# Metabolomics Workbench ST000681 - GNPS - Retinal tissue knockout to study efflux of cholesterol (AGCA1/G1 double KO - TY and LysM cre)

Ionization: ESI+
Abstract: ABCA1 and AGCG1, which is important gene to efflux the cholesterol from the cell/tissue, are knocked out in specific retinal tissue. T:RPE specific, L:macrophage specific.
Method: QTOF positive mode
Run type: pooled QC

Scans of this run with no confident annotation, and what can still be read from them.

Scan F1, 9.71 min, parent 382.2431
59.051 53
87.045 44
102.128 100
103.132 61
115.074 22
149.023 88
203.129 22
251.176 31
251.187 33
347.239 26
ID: By mass alone: 102.128 C6H16N+.

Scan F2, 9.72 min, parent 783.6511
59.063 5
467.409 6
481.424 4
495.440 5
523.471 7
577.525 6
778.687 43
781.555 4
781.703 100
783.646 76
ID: Tentative composition C48H88NaO6+. This ion alone may not settle the call. Some main peaks are unassigned, so the spectrum may be mixed.

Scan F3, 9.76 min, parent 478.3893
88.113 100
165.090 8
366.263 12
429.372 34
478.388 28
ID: Tentative composition C29H52NO4+. Possibly formed in the source. (p = 0.59).
Peak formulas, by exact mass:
88.113 C5H14N+
165.090 C10H13O2+
366.263 C21H36NO4+
478.388 C29H52NO4+ precursor

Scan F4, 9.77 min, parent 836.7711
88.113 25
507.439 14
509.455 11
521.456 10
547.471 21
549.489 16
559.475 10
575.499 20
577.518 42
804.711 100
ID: Composition C52H102NO6+; not identified further.

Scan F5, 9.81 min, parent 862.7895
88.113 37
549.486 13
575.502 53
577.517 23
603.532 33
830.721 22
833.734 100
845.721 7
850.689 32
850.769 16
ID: Tentative composition C54H104NO6+.

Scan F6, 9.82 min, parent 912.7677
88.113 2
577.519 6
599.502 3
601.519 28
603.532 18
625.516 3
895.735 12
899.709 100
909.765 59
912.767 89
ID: Tentative composition C57H102NO7+. Some main peaks are unassigned, so the spectrum may be mixed.

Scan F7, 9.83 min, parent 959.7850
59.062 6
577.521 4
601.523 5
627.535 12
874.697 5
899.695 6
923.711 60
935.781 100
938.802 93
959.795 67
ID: Composition C61H103N2O6+; not identified further. This ion alone may not settle the call.

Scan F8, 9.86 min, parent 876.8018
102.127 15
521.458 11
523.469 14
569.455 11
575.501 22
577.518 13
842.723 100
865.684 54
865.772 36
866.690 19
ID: Tentative composition C55H106NO6+.
